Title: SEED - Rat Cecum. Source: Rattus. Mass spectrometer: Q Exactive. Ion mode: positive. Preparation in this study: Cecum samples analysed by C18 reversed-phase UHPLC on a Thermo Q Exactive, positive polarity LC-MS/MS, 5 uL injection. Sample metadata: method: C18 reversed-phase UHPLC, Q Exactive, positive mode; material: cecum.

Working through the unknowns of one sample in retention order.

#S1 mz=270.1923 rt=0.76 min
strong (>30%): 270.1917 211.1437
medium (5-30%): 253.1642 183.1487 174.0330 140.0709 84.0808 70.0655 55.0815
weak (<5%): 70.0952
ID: Likely formula C12H23N5O2 ([M+H]+, ion C12H24N5O2+). A better scan would help confirm this.
Chance of each structure for C12H23N5O2 [M+H]+: cyclo(L-Leu-Arg), CC(C)CC1NC(=O)C(CCCNC(=N)N)NC1=O, p=21%; CCC(C)C1NC(=O)C(CCCNC(=N)N)NC1=O (in silico), p=3%; something else, p=76%
Peaks: 270.1917: C12H24N5O2+ (precursor); 211.1437: C11H19N2O2+ loss of CH5N3; 183.1487: C10H19N2O+ loss of C2H5N3O; 140.0709: C7H10NO2+; 84.0808: C5H10N+; 70.0655: C4H8N+

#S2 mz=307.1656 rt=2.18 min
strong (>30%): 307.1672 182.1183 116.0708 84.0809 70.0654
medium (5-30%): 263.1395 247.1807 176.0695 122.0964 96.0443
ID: Low-mass fragments fit 122.0964 C8H12N+, 116.0708 C5H10NO2+, 96.0443 C5H6NO+, 84.0809 C5H10N+, 70.0654 C4H8N+. Often a marker: 84.0809 (lysine or pipecolate immonium), 70.0654 (proline immonium); isomers are possible. Formula: undetermined. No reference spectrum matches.

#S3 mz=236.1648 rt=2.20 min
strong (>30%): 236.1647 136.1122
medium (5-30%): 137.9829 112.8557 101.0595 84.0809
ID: Tentative composition C14H22NO2+.
Peaks: 236.1647: C14H22NO2+ (precursor); 136.1122: C9H14N+; 101.0595: C5H9O2+; 84.0809: C5H10N+

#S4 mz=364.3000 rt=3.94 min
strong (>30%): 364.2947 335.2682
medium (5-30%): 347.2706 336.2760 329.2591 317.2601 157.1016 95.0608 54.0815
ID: Low-mass fragments fit 157.1016 C12H13+, 95.0608 C5H7N2+. Formula: undetermined. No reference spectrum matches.

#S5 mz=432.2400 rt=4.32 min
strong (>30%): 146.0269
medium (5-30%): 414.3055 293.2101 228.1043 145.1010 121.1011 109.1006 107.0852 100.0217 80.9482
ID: Low-mass fragments fit 145.1010 C11H13+, 121.1011 C9H13+, 109.1006 C8H13+, 107.0852 C8H11+. Formula candidates: C21H38NO6S+, score 0.09. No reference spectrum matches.

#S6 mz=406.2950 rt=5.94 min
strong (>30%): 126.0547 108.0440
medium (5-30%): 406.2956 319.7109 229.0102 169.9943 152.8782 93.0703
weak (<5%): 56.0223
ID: Tentative composition C24H40NO4+.
Chance of each structure for C24H39NO4 [M+H]+: N-(2,5-diheptoxyphenyl)-3-oxobutanamide, CCCCCCCOc1ccc(OCCCCCCC)c(NC(=O)CC(C)=O)c1, p=17%; 2-[4-(hexadecanoylamino)phenoxy]acetic acid, CCCCCCCCCCCCCCCC(=O)Nc1ccc(OCC(=O)O)cc1, p=4%; Cassaine, CC1C(=CC(=O)OCCN(C)C)CCC2C1C(=O)CC1C(C)(C)C(O)CCC21C, p=3%; something else, p=76%
Peaks: 406.2956: C24H40NO4+ (precursor); 126.0547: C6H8NO2+; 108.0440: C6H6NO+; 93.0703: C7H9+

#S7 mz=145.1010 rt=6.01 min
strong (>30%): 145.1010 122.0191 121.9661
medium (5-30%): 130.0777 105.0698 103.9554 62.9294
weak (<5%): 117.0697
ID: Tentative composition C11H13+. May be an in-source fragment. Some main peaks are unassigned, so the spectrum may be mixed.
